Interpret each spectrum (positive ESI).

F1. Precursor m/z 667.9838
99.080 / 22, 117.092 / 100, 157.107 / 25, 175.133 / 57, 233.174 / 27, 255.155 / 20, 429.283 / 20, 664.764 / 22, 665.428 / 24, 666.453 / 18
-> Small ions: 117.092 C6H13O2+, 99.080 C6H11O+. No confident formula. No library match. tR 531 s.

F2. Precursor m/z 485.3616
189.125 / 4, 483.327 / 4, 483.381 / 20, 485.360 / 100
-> Best ion formula, uncertain: C29H50NaO4+. Another ion of the same compound would help confirm this. tR 515 s.

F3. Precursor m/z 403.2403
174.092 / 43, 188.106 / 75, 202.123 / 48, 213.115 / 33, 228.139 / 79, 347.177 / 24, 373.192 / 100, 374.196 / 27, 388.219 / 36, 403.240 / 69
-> Mass differences fit C4H8 to 347.177. No confident formula. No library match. tR 487 s.

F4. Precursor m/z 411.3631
107.087 / 65, 109.102 / 85 = C8H13+, 113.001 / 100, 121.101 / 77 = C9H13+, 133.103 / 94, 135.118 / 66 = C10H15+, 175.148 / 76 = C13H19+, 189.163 / 68 = C14H21+, 191.180 / 63 = C14H23+, 203.179 / 81 = C15H23+
-> C29H47O+; most likely C29H46O as [M+H]+. No structure assigned. tR 511 s.
Candidates for C29H46O [M+H]+, with the chance of each: CC1(C)CCC2CCC3(C)C(=CCC4C5(C)CCC(=O)C(C)(C)C5CCC43C)C2C1 (0.29); CC1CCC2(C)CCC3(C)C(=CCC4C5(C)CCC(=O)C(C)C5CCC43C)C2C1C (0.03); something else (0.68)

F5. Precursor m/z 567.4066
145.048 / 14, 177.163 / 17 = C13H21+, 189.165 / 17 = C14H21+, 201.164 / 42 = C15H21+, 203.181 / 32, 215.182 / 19, 217.194 / 18, 269.230 / 15, 423.364 / 100 = C30H47O+, 424.365 / 23
-> Best ion formula, uncertain: C36H55O5+. This spectrum alone may not be enough to confirm it. tR 497 s.

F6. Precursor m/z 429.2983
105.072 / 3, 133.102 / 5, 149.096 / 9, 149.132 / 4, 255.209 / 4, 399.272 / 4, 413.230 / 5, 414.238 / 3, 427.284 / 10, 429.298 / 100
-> Best ion formula, uncertain: C25H42NaO4+. tR 455 s.

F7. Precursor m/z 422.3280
145.101 / 26 = C11H13+, 201.165 / 18, 309.257 / 100 = C23H33+, 310.265 / 20 = C23H34+•, 337.206 / 26, 337.254 / 18 = C24H33O+ (CH11NO3 lost), 355.264 / 61 = C24H35O2+ (CH9NO2 lost), 356.264 / 21, 369.280 / 19 = C25H37O2+ (2 H2O + NH3 lost), 373.278 / 21
-> Likely methyl (3alpha)-3-hydroxy-12-oxocholan-24-oate, COC(=O)CCC(C)C1CCC2C3CCC4CC(O)CCC4(C)C3CC(=O)C12C or a close isomer (C25H40O4, [M+NH4]+). tR 428 s.
Candidates for C25H40O4 [M+NH4]+, with the chance of each: methyl (3alpha)-3-hydroxy-12-oxocholan-24-oate, COC(=O)CCC(C)C1CCC2C3CCC4CC(O)CCC4(C)C3CC(=O)C12C (0.34); COC1CCC2(C)C(CCC3C2CC(=O)C2(C)C(C(C)CCC(=O)O)CCC32)C1 (0.09); COC(=O)CCC(C)C1CCC2C3CCC4CCCCC4(C)C3C(O)C(=O)C12C (0.03); something else (0.54)

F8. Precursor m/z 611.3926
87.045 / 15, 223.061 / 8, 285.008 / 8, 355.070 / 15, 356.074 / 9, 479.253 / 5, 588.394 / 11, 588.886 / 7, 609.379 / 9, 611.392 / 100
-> Reads as siloxane background ion. A better scan would help confirm this. tR 533 s.

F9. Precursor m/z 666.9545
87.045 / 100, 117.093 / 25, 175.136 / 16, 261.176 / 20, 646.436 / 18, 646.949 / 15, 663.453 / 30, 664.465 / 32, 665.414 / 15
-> Mass differences fit HF to 646.949. Small ions: 87.045 C4H7O2+. No confident formula. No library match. tR 541 s.

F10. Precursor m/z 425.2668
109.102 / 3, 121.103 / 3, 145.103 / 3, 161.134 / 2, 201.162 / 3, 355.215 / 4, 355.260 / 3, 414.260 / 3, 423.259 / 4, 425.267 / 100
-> Best ion formula, uncertain: C25H38NaO4+. A better scan would help confirm this. tR 436 s.

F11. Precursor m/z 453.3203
95.086 / 10 = C7H11+, 107.085 / 9 = C8H11+, 115.037 / 16 = C3H8NaO3+, 119.086 / 9 = C9H11+, 147.114 / 7, 149.098 / 7, 175.148 / 15 = C13H19+, 177.164 / 10 = C13H21+, 201.166 / 12, 453.321 / 100 = C24H46NaO6+ (precursor)
-> C24H46NaO6+; most likely C24H46O6 as [M+Na]+. No structure assigned. A better scan would help confirm this. tR 445 s.

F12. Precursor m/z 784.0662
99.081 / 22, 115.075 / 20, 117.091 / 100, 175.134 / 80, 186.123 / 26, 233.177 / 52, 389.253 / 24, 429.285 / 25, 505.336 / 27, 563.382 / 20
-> Small ions: 117.091 C6H13O2+, 115.075 C6H11O2+. No confident formula. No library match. tR 564 s.

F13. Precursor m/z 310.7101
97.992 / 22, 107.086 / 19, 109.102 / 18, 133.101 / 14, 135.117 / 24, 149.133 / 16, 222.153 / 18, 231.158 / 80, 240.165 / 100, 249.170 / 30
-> Small ions: 109.102 C8H13+. No confident formula. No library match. tR 471 s.

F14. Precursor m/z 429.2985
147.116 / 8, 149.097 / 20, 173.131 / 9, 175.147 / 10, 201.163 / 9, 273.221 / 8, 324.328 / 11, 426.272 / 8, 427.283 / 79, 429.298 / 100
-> Best ion formula, uncertain: C25H42NaO4+. tR 458 s.

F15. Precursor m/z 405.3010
145.102 / 80 = C11H13+, 147.117 / 51 = C11H15+, 149.133 / 33 = C11H17+, 159.118 / 36 = C12H15+, 199.147 / 44, 213.164 / 40 = C16H21+, 309.258 / 100 = C23H33+ (C2H8O4 lost), 325.252 / 52 = C23H33O+ (C2H8O3 lost), 337.253 / 48 = C24H33O+ (CH8O3 lost), 355.263 / 60 = C24H35O2+ (CH6O2 lost)
-> [M+H]+ of C25H40O4; best candidate, uncertain: methyl (3alpha)-3-hydroxy-12-oxocholan-24-oate, COC(=O)CCC(C)C1CCC2C3CCC4CC(O)CCC4(C)C3CC(=O)C12C. Likely class: Steroids and steroid derivatives. tR 441 s.
Candidates for C25H40O4 [M+H]+, with the chance of each: methyl (3alpha)-3-hydroxy-12-oxocholan-24-oate, COC(=O)CCC(C)C1CCC2C3CCC4CC(O)CCC4(C)C3CC(=O)C12C (0.51); COC1CCC2(C)C(CCC3C2CC(=O)C2(C)C(C(C)CCC(=O)O)CCC32)C1 (0.09); COC(=O)CCC(C)C1CCC2C3CCC4CCCCC4(C)C3C(O)C(=O)C12C (0.08); COC(=O)CCC(C)C1CCC2C3C(=O)CC4CC(O)CCC4(C)C3CCC12C (0.04); something else (0.28)

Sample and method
Organism or sample type: Mus musculus
Acquired on: maXis
Study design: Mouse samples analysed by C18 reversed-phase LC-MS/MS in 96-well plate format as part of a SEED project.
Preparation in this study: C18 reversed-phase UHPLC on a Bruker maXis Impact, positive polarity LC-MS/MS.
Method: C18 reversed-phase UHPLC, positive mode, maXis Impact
Title: SEED - select analysis files
Tags: SEED
